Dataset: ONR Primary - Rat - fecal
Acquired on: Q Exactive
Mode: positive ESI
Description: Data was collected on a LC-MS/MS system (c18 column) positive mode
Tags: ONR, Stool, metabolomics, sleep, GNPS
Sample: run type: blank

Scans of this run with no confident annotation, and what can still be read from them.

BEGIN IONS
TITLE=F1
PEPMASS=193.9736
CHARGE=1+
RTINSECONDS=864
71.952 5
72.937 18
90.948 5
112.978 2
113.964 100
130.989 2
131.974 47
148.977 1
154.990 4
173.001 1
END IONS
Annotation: Likely inorganic or metal-containing ion. Confidence 0.80.

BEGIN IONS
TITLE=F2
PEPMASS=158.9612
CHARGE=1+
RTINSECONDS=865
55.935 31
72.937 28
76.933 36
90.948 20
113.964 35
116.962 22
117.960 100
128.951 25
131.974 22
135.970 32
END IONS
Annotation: Likely inorganic or metal-containing ion. Confidence 0.80.

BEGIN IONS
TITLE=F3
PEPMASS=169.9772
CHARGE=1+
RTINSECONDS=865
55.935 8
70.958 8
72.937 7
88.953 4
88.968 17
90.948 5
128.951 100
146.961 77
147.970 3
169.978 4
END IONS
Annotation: Likely inorganic or metal-containing ion. Confidence 0.80.

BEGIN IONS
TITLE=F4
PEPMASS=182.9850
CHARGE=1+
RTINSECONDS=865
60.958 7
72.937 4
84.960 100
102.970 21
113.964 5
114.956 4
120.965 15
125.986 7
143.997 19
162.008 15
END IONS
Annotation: Likely inorganic or metal-containing ion. A better scan would help confirm this. Confidence 0.78.

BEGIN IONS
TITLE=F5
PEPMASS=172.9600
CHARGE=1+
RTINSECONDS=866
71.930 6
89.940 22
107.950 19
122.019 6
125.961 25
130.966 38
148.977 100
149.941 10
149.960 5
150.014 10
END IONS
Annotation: Likely inorganic or metal-containing ion. Confidence 0.80.

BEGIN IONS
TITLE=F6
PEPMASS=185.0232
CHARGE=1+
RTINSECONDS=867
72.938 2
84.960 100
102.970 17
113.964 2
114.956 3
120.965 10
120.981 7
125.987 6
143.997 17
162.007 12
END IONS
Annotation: Probably not a sample metabolite as such: calcium adduct ion, CaC5H9N2O3+. Confidence 0.93.

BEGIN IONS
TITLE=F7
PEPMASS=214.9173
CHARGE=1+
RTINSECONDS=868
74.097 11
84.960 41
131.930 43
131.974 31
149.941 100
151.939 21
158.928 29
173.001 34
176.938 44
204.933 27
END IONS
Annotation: Likely inorganic or metal-containing ion. Confidence 0.80.

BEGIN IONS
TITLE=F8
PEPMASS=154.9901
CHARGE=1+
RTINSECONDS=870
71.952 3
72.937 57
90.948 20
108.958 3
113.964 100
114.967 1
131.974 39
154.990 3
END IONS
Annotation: Likely inorganic or metal-containing ion. Confidence 0.80.

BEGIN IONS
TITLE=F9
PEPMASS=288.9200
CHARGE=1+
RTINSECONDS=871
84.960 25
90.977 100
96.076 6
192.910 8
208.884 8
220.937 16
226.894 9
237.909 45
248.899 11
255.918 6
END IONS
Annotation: Likely inorganic or metal-containing ion. Confidence 0.80.

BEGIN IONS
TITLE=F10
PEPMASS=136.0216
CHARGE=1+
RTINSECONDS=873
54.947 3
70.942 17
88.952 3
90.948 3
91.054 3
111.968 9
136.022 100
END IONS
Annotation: Likely inorganic or metal-containing ion. Confidence 0.80.

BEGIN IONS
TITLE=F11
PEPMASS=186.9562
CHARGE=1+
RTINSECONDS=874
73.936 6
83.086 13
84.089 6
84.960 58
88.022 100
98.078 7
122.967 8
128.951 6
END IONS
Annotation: Likely inorganic or metal-containing ion. A better scan would help confirm this. Confidence 0.78.

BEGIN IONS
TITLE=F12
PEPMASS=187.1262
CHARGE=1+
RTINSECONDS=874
55.055 5 C4H7+
83.086 10 C6H11+
88.022 100 C3H6NS+ loss of C6H13N
134.092 6
155.186 6
163.941 13
176.940 9
187.126 24 C9H19N2S+ (precursor)
END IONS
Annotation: [M+H]+ of C9H18N2S; a weak lead is 3-cyclohexyl-1,1-dimethylthiourea, CN(C)C(=S)NC1CCCCC1 or something close to it. Confidence 0.51.
Structure candidates for C9H18N2S [M+H]+, most likely first: 3-cyclohexyl-1,1-dimethylthiourea, CN(C)C(=S)NC1CCCCC1 (0.43) | none of these (0.57)

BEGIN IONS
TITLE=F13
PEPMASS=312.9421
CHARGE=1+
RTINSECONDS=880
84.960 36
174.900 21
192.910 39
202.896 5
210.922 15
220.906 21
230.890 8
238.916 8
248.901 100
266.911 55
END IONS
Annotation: Likely inorganic or metal-containing ion. Confidence 0.80.

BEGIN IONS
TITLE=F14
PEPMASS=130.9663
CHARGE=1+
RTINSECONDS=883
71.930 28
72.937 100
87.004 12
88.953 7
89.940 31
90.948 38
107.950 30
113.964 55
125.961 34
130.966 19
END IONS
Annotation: Likely inorganic or metal-containing ion. Confidence 0.80.

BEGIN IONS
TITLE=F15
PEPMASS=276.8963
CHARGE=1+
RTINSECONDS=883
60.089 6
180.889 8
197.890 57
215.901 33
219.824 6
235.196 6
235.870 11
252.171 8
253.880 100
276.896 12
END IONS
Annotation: Likely inorganic or metal-containing ion. Confidence 0.80.
